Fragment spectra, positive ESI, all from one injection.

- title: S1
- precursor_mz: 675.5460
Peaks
184.0738|100 <C5H15NO4P+>
675.5452|59 <C37H76N2O6P+ precursor>
89.0594|20
133.0871|15
103.0758|11 <C5H11O2+>
673.5303|8
177.1122|8
185.0773|6
191.1279|5
147.1013|5 <C7H15O3+>
Result: Probably SM 32:1;O2, C37H75N2O6P, as [M+H]+. Confidence 0.79. The spectrum may be mixed. RT 5.5 min. Collision energy 20.

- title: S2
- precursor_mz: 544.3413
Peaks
544.3410|100 <C28H51NO7P+ precursor>
184.0737|81 <C5H15NO4P+>
104.1073|62 <C5H14NO+>
542.3249|6
526.3303|5 <C28H49NO6P+ (H2O lost)>
185.0777|5
86.0958|3 <C5H12N+>
105.1106|3
528.3442|3
Result: Probably LPC 20:4, C28H50NO7P, as [M+H]+. Confidence 0.88. RT 5.6 min. Collision energy 20.

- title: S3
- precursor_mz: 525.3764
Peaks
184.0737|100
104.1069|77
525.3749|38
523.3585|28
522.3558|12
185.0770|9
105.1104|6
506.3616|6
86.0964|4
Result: Composition C26H55NO7P+; not identified further. Likely class: Glycerophospholipids. The selected precursor is its M+1 isotope peak. Confidence 0.98. RT 5.7 min. Collision energy 20.

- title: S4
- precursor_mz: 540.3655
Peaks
184.0739|100 <C5H15NO4P+>
104.1072|84 <C5H14NO+>
540.3672|30 <C26H55NO8P+ precursor>
538.3553|11
538.3884|10
526.3286|6
Result: Tentatively CCCCCCCCCCCCCCCCCC(=O)OCC(COP(=O)([O-])OCC[N+](C)(C)C)OO or a related isomer (C26H54NO8P, [M+H]+). Likely class: Glycerophospholipids. This scan alone may not settle the call. Confidence 0.52. RT 5.8 min. Collision energy 20.

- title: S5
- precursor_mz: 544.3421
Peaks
544.3408|100 <C28H51NO7P+ precursor>
104.1072|66 <C5H14NO+>
184.0740|61 <C5H15NO4P+>
542.3271|6
526.3284|3 <C28H49NO6P+ (H2O lost)>
185.0772|3
528.3460|2
105.1110|2
86.0961|2
Result: Probably LPC 20:4, C28H50NO7P, as [M+H]+. Confidence 0.87. RT 5.8 min. Collision energy 20.

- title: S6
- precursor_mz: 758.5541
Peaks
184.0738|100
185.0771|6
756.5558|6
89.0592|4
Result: Formula candidates: C43H77NNaO8+, score 0.11. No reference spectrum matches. RT 5.9 min. Collision energy 20.

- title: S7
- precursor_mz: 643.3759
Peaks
432.3098|100 <C26H42NO4+>
450.3217|62 <C26H44NO5+>
415.3183|42
399.3289|40 <C27H43O2+>
626.3527|37 <C32H52NO11+ (NH3 lost)>
451.3248|30
433.3200|30
381.3134|25
417.3344|22
627.3638|19
Result: Ion formula probably C32H55N2O11+. This scan alone may not settle the call. Confidence 0.73. RT 6.0 min. Collision energy 20.
Candidates for C32H51NO11 [M+NH4]+, with the chance of each: Glycochenodeoxycholic acid 3-glucuronide, CC(CCC(=O)NCC(=O)O)C1CCC2C3C(O)CC4CC(OC5OC(C(=O)O)C(O)C(O)C5O)CCC4(C)C3CCC12C (0.11) | CC(CCC(=O)NCC(=O)O)C1CCC2C3CCC4CC(OC5OC(C(=O)O)C(O)C(O)C5O)CCC4(C)C3CC(O)C12C (in silico) (0.04) | other (0.85)

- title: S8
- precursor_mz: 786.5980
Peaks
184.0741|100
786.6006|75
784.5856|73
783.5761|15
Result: A weak lead: PC 36:3, C44H82NO8P, [M+H]+. The selected precursor is its M+2 isotope peak. Confidence 0.53. RT 6.3 min. Collision energy 20.

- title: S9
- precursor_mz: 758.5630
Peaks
758.5699|100 <C42H81NO8P+ precursor>
184.0737|84 <C5H15NO4P+>
756.5494|5
185.0777|4
Result: Probably PC 34:2, C42H80NO8P, as [M+H]+. This scan alone may not settle the call. Confidence 0.89. RT 6.3 min. Collision energy 20.

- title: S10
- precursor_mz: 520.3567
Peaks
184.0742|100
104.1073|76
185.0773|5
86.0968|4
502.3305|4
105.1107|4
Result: By mass alone: 104.1073 C5H14NO+. Formula candidates: C25H50N3O8+, score 0.08. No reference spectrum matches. RT 6.3 min. Collision energy 20.

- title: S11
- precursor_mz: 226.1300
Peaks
85.0285|100 <C4H5O2+>
97.0283|34 <C5H5O2+>
145.0503|32 <C6H9O4+ (C2H11NO2 lost)>
163.0604|21 <C6H11O5+ (C2H9NO lost)>
127.0394|21 <C6H7O3+ (C2H13NO3 lost)>
95.0856|21 <C7H11+>
Result: Tentatively Eleutheroside C, CCOC1OC(CO)C(O)C(O)C1O or a related isomer (C8H16O6, [M+NH4]+). Likely class: Organooxygen compounds. This scan alone may not settle the call. Confidence 0.57. RT 6.4 min. Collision energy 20.
Candidates for C8H16O6 [M+NH4]+, with the chance of each: Eleutheroside C, CCOC1OC(CO)C(O)C(O)C1O (0.57) | 5-ethoxy-2-(hydroxymethyl)oxane-3,4,5-triol, CCOC1(O)COC(CO)C(O)C1O (0.04) | other (0.39)

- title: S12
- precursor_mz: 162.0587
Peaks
99.0272|100 <C5H7S+ (CH5NO2 lost)>
145.0325|97 <C6H9O2S+ (NH3 lost)>
116.0525|82 <C5H10NS+ (CH2O2 lost)>
73.0103|78 <C3H5S+ (C3H7NO2 lost)>
162.0580|76 <C6H12NO2S+ precursor>
Result: Tentatively S-allyl-L-cysteine, C=CCSCC(N)C(=O)O or a related isomer (C6H11NO2S, [M+H]+). Likely class: Carboxylic acids and derivatives. Confidence 0.69. RT 6.7 min. Collision energy 20.
Candidates, with the chance of each: S-allyl-L-cysteine, C=CCSCC(N)C(=O)O as [M+H]+ (0.25) | Fudosteine, NC(CSCCCO)C(=O)O as [M+H-H2O]+ (0.04) | other (0.71)

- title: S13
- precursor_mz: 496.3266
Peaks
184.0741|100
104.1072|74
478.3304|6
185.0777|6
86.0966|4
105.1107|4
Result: By mass alone: 104.1072 C5H14NO+. Formula candidates: C25H47NNaO7+, score 0.08. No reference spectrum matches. RT 6.8 min. Collision energy 20.

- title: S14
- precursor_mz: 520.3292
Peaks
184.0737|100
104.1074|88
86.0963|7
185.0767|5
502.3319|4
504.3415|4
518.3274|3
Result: By mass alone: 104.1074 C5H14NO+, 86.0963 C5H12N+. No formula scored well. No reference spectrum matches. RT 7.2 min. Collision energy 20.

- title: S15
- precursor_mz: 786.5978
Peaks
184.0737|100 <C5H15NO4P+>
786.6019|67 <C44H85NO8P+ precursor>
784.5845|59
783.5704|13
Result: Composition C44H85NO8P+; not identified further. Likely class: Glycerophospholipids. This scan alone may not settle the call. Confidence 0.98. RT 7.2 min. Collision energy 20.

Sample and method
Species: Homo sapiens
Instrument: Bruker Impact II QqTOF
Sample: clinical group: compensated NAFLD-related cirrhosis; method: HILIC; SeQuant ZIC-pHILIC Column; Bruker Impact II QqTOF; material: serum; chromatography: HILIC; SeQuant ZIC-pHILIC Column
Data set: Cirrhosis-related metabolomics study
